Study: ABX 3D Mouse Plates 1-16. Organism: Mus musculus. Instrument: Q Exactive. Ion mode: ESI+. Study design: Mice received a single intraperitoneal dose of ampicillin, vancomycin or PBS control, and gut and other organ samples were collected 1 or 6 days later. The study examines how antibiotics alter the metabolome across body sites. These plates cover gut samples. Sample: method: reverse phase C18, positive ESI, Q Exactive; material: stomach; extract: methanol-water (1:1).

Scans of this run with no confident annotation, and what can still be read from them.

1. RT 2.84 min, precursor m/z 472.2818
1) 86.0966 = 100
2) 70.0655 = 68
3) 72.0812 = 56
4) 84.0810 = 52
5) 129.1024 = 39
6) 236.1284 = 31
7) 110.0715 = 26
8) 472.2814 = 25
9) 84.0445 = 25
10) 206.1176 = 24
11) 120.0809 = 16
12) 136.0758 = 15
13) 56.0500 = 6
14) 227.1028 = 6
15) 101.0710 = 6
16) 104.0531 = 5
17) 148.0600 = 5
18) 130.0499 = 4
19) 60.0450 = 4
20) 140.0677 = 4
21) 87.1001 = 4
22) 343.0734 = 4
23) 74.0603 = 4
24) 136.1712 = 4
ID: Ion C26H38N3O5+, likely [M+H]+ of C26H37N3O5; structure open. Class: Phenols. This scan alone may not settle the call.
Candidates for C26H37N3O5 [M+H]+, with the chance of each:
- COc1cc(CCC(=O)NCCCN(CCCCN)C(=O)CCc2ccc(O)cc2)ccc1O (in silico): 0.10
- COc1cc(CCC(=O)N(CCCCN)CCCNC(=O)CCc2ccc(O)cc2)ccc1O (in silico): 0.04
- something else: 0.86
Annotated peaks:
- 56.0500 C3H6N+
- 60.0450 C2H6NO+
- 70.0655 C4H8N+
- 72.0812 C4H10N+
- 74.0603 C3H8NO+
- 84.0445 C4H6NO+
- 84.0810 C5H10N+
- 86.0966 C5H12N+
- 101.0710 C4H9N2O+
- 110.0715 C5H8N3+
- 120.0809 C8H10N+
- 129.1024 C6H13N2O+
- 130.0499 C5H8NO3+
- 136.0758 C8H10NO+
- 148.0600 C5H10NO4+
- 206.1176 C12H16NO2+
- 227.1028 C10H15N2O4+
- 236.1284 C13H18NO3+
- 472.2814 C26H38N3O5+ (precursor)

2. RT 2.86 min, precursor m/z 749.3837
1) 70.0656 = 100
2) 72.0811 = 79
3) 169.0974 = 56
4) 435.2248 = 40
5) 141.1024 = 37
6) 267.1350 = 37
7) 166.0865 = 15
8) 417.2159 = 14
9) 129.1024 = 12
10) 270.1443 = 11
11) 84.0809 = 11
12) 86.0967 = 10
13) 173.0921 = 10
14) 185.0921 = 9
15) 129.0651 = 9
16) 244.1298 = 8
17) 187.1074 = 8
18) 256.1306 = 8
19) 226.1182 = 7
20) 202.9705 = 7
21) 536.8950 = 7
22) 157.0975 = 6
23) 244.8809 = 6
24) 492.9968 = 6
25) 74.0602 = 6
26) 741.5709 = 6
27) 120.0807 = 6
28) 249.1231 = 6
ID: Ion C34H53N8O11+, likely [M+H]+ of C34H52N8O11; structure open. Class: Polypeptides.
Annotated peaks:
- 70.0656 C4H8N+
- 72.0811 C4H10N+
- 74.0602 C3H8NO+
- 84.0809 C5H10N+
- 86.0967 C5H12N+
- 120.0807 C8H10N+
- 129.1024 C6H13N2O+
- 141.1024 C7H13N2O+
- 157.0975 C7H13N2O2+
- 166.0865 C9H12NO2+
- 169.0974 C8H13N2O2+
- 173.0921 C7H13N2O3+
- 185.0921 C8H13N2O3+
- 187.1074 C8H15N2O3+
- 226.1182 C10H16N3O3+
- 244.1298 C10H18N3O4+
- 249.1231 C13H17N2O3+

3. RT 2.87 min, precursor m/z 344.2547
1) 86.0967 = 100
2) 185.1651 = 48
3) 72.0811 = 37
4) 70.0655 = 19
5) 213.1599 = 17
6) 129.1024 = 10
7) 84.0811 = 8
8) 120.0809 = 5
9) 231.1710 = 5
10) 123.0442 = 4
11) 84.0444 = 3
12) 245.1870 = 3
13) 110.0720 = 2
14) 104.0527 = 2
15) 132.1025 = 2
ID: [M+H]+ of C17H33N3O4; a weak lead is Val-Leu-Ile, CCC(C)C(NC(=O)C(CC(C)C)NC(=O)C(N)C(C)C)C(=O)O or something close to it. Class: Polypeptides.
Candidates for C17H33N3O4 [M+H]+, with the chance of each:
- Val-Ile-Ile, CCC(C)C(NC(=O)C(NC(=O)C(N)C(C)C)C(C)CC)C(=O)O: 0.06
- Val-Ile-Leu, CCC(C)C(NC(=O)C(N)C(C)C)C(=O)NC(CC(C)C)C(=O)O: 0.04
- Val-Leu-Ile, CCC(C)C(NC(=O)C(CC(C)C)NC(=O)C(N)C(C)C)C(=O)O: 0.03
- something else: 0.87
Annotated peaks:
- 70.0655 C4H8N+
- 72.0811 C4H10N+
- 84.0811 C5H10N+
- 86.0967 C5H12N+
- 120.0809 C8H10N+
- 129.1024 C6H13N2O+
- 185.1651 C10H21N2O+ (loss of C7H13NO3)
- 213.1599 C11H21N2O2+ (loss of C6H13NO2)
- 231.1710 C11H23N2O3+ (loss of C6H11NO)

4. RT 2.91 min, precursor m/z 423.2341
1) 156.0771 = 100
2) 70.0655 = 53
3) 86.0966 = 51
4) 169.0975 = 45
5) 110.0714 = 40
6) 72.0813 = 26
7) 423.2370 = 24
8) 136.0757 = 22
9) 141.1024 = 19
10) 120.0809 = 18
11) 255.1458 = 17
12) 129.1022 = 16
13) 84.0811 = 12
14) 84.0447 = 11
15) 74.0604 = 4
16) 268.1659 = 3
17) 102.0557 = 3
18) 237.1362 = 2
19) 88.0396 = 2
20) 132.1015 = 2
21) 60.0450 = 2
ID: Ion C19H31N6O5+, likely [M+H]+ of C19H30N6O5; structure open.
Candidates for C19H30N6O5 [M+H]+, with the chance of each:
- CC(NC(=O)C1CCCN1)C(=O)NC(C(=O)NC(Cc1cnc[nH]1)C(=O)O)C(C)C (in silico): 0.13
- CC(N)C(=O)N1CCCC1C(=O)NC(C(=O)NC(Cc1cnc[nH]1)C(=O)O)C(C)C (in silico): 0.08
- something else: 0.79
Annotated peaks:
- 70.0655 C4H8N+
- 72.0813 C4H10N+
- 84.0447 C4H6NO+
- 84.0811 C5H10N+
- 86.0966 C5H12N+
- 110.0714 C5H8N3+
- 120.0809 C8H10N+
- 129.1022 C6H13N2O+
- 136.0757 C8H10NO+
- 141.1024 C7H13N2O+
- 156.0771 C6H10N3O2+
- 169.0975 C8H13N2O2+
- 255.1458 C11H19N4O3+ (loss of C8H12N2O2)
- 423.2370 C19H31N6O5+ (precursor)

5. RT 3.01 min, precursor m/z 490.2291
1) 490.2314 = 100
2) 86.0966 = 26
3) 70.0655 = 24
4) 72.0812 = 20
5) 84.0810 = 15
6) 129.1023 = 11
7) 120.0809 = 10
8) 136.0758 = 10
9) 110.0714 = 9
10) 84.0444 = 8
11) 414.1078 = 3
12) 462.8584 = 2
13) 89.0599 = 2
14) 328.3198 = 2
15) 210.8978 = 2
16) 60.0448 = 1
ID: Best ion formula, uncertain: C26H33N3NaO5+. This ion alone may not settle the call.
Annotated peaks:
- 60.0448 C2H6NO+
- 70.0655 C4H8N+
- 72.0812 C4H10N+
- 84.0444 C4H6NO+
- 84.0810 C5H10N+
- 86.0966 C5H12N+
- 110.0714 C5H8N3+
- 120.0809 C8H10N+
- 129.1023 C6H13N2O+
- 136.0758 C8H10NO+
- 490.2314 C26H33N3NaO5+ (precursor)

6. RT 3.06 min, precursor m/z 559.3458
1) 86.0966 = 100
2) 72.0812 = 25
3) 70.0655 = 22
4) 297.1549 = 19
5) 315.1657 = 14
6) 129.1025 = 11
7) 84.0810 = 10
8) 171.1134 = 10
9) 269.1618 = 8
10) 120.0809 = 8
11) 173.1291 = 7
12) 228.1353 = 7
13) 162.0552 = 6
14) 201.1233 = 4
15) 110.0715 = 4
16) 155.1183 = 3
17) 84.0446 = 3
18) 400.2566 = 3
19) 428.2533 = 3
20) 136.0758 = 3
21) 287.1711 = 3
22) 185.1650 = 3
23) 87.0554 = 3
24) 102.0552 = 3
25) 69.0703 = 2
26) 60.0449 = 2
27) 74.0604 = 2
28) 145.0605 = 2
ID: Ion C25H47N6O8+, likely [M+H]+ of C25H46N6O8; structure open.
Annotated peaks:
- 70.0655 C4H8N+
- 72.0812 C4H10N+
- 84.0810 C5H10N+
- 86.0966 C5H12N+
- 110.0715 C5H8N3+
- 120.0809 C8H10N+
- 129.1025 C6H13N2O+
- 162.0552 C9H8NO2+
- 171.1134 C8H15N2O2+
- 173.1291 C8H17N2O2+
- 201.1233 C9H17N2O3+
- 228.1353 C10H18N3O3+
- 269.1618 C12H21N4O3+
- 315.1657 C13H23N4O5+

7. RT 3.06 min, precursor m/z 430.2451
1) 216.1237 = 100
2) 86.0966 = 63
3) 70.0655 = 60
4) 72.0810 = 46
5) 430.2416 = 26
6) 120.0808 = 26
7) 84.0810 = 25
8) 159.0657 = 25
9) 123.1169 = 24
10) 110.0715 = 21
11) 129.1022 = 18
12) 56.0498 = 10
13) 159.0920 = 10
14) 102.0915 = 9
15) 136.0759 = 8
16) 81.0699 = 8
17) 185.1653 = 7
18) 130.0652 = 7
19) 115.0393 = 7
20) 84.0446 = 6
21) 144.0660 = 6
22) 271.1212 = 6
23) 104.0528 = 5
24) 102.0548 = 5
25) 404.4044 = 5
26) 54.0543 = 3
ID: Best ion formula, uncertain: C21H36NO8+.
Candidates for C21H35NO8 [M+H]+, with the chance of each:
- CC1(C)CC(OC(=O)CCCC(=O)O)CC(C)(C)N1CCOC(=O)CCCC(=O)O (in silico): 0.14
- something else: 0.86
Annotated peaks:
- 56.0498 C3H6N+
- 70.0655 C4H8N+
- 72.0810 C4H10N+
- 81.0699 C6H9+
- 84.0446 C4H6NO+
- 84.0810 C5H10N+
- 86.0966 C5H12N+
- 102.0548 C4H8NO2+
- 102.0915 C5H12NO+
- 115.0393 C5H7O3+
- 120.0808 C8H10N+
- 123.1169 C9H15+
- 130.0652 C9H8N+
- 136.0759 C8H10NO+
- 144.0660 C6H10NO3+
- 159.0657 C7H11O4+
- 216.1237 C10H18NO4+
- 430.2416 C21H36NO8+ (precursor)

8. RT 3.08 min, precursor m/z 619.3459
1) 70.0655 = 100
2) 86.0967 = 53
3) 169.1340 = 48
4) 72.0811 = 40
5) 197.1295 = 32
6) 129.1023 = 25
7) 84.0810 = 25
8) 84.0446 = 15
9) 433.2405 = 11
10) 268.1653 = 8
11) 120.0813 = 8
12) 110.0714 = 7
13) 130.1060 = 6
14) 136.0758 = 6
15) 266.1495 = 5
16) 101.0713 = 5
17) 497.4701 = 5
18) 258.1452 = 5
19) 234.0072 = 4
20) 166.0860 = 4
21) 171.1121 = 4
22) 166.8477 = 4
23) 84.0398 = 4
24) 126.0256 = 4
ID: Best ion formula, uncertain: C30H47N6O8+. This scan alone may not settle the call.
Annotated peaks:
- 70.0655 C4H8N+
- 72.0811 C4H10N+
- 84.0446 C4H6NO+
- 84.0810 C5H10N+
- 86.0967 C5H12N+
- 101.0713 C4H9N2O+
- 110.0714 C5H8N3+
- 120.0813 C8H10N+
- 129.1023 C6H13N2O+
- 136.0758 C8H10NO+
- 166.0860 C9H12NO2+
- 169.1340 C9H17N2O+
- 197.1295 C10H17N2O2+
- 258.1452 C11H20N3O4+
- 266.1495 C13H20N3O3+
- 268.1653 C13H22N3O3+
- 433.2405 C17H33N6O7+ (loss of C13H14O)

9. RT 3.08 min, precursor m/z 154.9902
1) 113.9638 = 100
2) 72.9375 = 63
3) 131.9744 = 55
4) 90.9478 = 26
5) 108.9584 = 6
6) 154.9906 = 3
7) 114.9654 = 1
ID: Reads as inorganic or metal-containing ion.

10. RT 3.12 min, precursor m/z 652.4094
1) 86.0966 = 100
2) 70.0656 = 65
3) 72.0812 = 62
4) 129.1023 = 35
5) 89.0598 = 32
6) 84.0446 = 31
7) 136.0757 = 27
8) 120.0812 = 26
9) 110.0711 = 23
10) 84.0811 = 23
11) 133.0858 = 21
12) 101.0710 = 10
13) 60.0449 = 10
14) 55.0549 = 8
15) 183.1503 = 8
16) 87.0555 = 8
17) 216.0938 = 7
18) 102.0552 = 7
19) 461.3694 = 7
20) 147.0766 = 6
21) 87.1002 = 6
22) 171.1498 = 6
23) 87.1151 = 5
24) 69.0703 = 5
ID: Best ion formula, uncertain: C28H62NO15+. This scan alone may not settle the call.
Annotated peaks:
- 55.0549 C4H7+
- 69.0703 C5H9+
- 89.0598 C4H9O2+
- 133.0858 C6H13O3+

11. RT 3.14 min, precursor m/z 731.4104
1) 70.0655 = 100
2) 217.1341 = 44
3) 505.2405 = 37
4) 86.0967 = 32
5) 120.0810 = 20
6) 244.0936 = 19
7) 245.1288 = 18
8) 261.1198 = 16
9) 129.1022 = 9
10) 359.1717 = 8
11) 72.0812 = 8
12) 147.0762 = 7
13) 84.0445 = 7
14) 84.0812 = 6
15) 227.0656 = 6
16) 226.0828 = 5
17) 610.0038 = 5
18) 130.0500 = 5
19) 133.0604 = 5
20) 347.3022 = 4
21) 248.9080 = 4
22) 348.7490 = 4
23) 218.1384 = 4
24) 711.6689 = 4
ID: Best ion formula, uncertain: C35H55N8O9+.
Annotated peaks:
- 70.0655 C4H8N+
- 72.0812 C4H10N+
- 84.0445 C4H6NO+
- 84.0812 C5H10N+
- 86.0967 C5H12N+
- 120.0810 C8H10N+
- 129.1022 C6H13N2O+
- 130.0500 C5H8NO3+
- 133.0604 C4H9N2O3+
- 147.0762 C5H11N2O3+
- 217.1341 C13H17N2O+
- 226.0828 C9H12N3O4+
- 245.1288 C14H17N2O2+
- 261.1198 C9H17N4O5+
- 347.3022 C17H39N4O3+
- 505.2405 C23H33N6O7+

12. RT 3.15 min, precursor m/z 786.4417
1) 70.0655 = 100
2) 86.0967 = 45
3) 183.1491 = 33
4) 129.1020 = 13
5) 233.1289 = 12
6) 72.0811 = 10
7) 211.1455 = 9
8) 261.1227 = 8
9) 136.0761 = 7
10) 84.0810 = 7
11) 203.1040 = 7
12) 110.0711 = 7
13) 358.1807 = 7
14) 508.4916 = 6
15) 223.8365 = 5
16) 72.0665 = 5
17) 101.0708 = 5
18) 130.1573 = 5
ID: Ion C39H60N7O10+, likely [M+H]+ of C39H59N7O10; structure open.
Annotated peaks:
- 70.0655 C4H8N+
- 72.0811 C4H10N+
- 84.0810 C5H10N+
- 86.0967 C5H12N+
- 101.0708 C4H9N2O+
- 110.0711 C5H8N3+
- 129.1020 C6H13N2O+
- 136.0761 C8H10NO+
- 183.1491 C10H19N2O+
- 203.1040 C9H11N6+
- 233.1289 C13H17N2O2+
- 358.1807 C24H24NO2+

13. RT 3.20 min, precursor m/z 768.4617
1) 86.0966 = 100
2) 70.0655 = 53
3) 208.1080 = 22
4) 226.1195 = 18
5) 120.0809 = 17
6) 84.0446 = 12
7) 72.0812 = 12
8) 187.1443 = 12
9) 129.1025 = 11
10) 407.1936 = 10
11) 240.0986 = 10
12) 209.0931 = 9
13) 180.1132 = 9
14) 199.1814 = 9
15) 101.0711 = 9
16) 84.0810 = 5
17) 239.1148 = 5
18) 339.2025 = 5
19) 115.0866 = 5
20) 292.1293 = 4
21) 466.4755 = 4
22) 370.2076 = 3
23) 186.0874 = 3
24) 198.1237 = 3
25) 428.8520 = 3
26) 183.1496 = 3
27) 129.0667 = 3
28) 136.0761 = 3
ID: Low-mass fragments fit 129.1025 C6H13N2O+, 120.0809 C8H10N+, 101.0711 C4H9N2O+, 86.0966 C5H12N+, 84.0810 C5H10N+, 84.0446 C4H6NO+, 72.0812 C4H10N+, 70.0655 C4H8N+.

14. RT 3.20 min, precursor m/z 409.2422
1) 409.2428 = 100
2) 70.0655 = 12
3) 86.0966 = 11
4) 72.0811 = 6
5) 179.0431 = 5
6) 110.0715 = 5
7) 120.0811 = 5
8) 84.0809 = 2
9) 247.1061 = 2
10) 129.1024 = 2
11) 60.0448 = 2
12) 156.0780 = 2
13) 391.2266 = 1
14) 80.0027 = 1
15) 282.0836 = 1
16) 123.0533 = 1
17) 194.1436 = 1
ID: Ion C18H34N4NaO5+, likely [M+Na]+ of C18H34N4O5; structure open. This ion alone may not settle the call.
Annotated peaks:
- 60.0448 C2H6NO+
- 70.0655 C4H8N+
- 72.0811 C4H10N+
- 84.0809 C5H10N+
- 86.0966 C5H12N+
- 110.0715 C5H8N3+
- 120.0811 C8H10N+
- 123.0533 C4H8N2NaO+
- 129.1024 C6H13N2O+
- 179.0431 C6H8N2NaO3+
- 247.1061 C11H16N2NaO3+ (loss of C7H18N2O2)
- 409.2428 C18H34N4NaO5+ (precursor)

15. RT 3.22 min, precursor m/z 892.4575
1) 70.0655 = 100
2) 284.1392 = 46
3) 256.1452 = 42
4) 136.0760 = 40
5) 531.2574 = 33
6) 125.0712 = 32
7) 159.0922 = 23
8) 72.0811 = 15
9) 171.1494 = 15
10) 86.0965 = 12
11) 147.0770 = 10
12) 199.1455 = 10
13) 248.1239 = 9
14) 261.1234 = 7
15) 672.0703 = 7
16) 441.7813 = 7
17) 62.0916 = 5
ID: [M+H]+ of C44H61N9O11; a weak lead is CC(C)C(N)C(=O)NC(C(=O)NC(Cc1ccc(O)cc1)C(=O)N1CCCC1C(=O)NC(Cc1c[nH]c2ccccc12)C(=O)NC(C(=O)NC(CCC(N)=O)C(=O)O)C(C)O)C(C)C or something close to it.
Candidates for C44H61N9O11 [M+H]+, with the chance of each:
- CC(C)C(N)C(=O)NC(C(=O)NC(Cc1ccc(O)cc1)C(=O)N1CCCC1C(=O)NC(Cc1c[nH]c2ccccc12)C(=O)NC(C(=O)NC(CCC(N)=O)C(=O)O)C(C)O)C(C)C: 0.58
- something else: 0.42
Annotated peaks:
- 70.0655 C4H8N+
- 72.0811 C4H10N+
- 86.0965 C5H12N+
- 125.0712 C6H9N2O+
- 136.0760 C8H10NO+
- 147.0770 C5H11N2O3+
- 159.0922 C10H11N2+
- 171.1494 C9H19N2O+
- 248.1239 C9H18N3O5+
- 256.1452 C15H18N3O+
- 261.1234 C14H17N2O3+
- 284.1392 C16H18N3O2+

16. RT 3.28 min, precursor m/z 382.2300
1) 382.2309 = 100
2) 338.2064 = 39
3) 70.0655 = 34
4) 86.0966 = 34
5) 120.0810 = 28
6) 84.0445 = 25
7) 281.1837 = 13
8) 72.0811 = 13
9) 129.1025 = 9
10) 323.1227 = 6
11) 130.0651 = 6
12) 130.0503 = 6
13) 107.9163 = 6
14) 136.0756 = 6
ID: Ion C17H33N3NaO5+, likely [M+Na]+ of C17H33N3O5; structure open.
Annotated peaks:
- 70.0655 C4H8N+
- 72.0811 C4H10N+
- 84.0445 C4H6NO+
- 86.0966 C5H12N+
- 120.0810 C8H10N+
- 129.1025 C6H13N2O+
- 130.0503 C5H8NO3+
- 130.0651 C9H8N+
- 136.0756 C8H10NO+
- 281.1837 C13H26N2NaO3+ (loss of C4H7NO2)
- 338.2064 C15H29N3NaO4+ (loss of C2H4O)
- 382.2309 C17H33N3NaO5+ (precursor)

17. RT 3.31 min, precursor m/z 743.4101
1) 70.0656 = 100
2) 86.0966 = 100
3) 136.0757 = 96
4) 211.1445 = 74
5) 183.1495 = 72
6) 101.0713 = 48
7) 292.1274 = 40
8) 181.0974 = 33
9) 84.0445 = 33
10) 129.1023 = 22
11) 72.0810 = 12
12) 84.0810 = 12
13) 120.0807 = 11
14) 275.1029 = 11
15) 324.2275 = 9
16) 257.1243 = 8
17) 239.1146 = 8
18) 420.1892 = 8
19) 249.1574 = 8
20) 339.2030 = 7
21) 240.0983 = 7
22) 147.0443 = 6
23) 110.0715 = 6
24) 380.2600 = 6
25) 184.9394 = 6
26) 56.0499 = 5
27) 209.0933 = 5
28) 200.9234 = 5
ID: Low-mass fragments fit 136.0757 C8H10NO+, 129.1023 C6H13N2O+, 120.0807 C8H10N+, 110.0715 C5H8N3+, 101.0713 C4H9N2O+, 86.0966 C5H12N+, 84.0810 C5H10N+, 84.0445 C4H6NO+, 72.0810 C4H10N+, 70.0656 C4H8N+, 56.0499 C3H6N+.

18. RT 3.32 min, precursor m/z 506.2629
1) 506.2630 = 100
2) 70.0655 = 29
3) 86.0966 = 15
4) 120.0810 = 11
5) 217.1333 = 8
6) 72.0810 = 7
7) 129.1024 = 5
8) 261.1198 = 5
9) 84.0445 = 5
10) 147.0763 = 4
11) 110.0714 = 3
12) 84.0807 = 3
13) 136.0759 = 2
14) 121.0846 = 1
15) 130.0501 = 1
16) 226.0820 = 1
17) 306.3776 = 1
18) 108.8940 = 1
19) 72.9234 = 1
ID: Best ion formula, uncertain: C20H44NO11S+. This ion alone may not settle the call.
Annotated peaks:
- 70.0655 C4H8N+
- 72.0810 C4H10N+
- 84.0445 C4H6NO+
- 84.0807 C5H10N+
- 86.0966 C5H12N+
- 120.0810 C8H10N+
- 130.0501 C5H8NO3+
- 136.0759 C8H10NO+
- 506.2630 C20H44NO11S+ (precursor)

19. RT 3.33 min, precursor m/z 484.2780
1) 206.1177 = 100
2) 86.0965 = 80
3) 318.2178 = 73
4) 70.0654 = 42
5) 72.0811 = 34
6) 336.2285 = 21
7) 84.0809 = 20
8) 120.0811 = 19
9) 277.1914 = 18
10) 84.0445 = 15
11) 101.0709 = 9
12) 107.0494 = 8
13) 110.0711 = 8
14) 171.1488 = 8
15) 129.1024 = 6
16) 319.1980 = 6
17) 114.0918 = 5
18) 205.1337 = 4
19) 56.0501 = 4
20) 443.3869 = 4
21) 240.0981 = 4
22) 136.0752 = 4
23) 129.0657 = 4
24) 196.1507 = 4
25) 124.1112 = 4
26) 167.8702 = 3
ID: Low-mass fragments fit 129.1024 C6H13N2O+, 120.0811 C8H10N+, 110.0711 C5H8N3+, 107.0494 C7H7O+, 101.0709 C4H9N2O+, 86.0965 C5H12N+, 84.0809 C5H10N+, 84.0445 C4H6NO+, 72.0811 C4H10N+, 70.0654 C4H8N+.
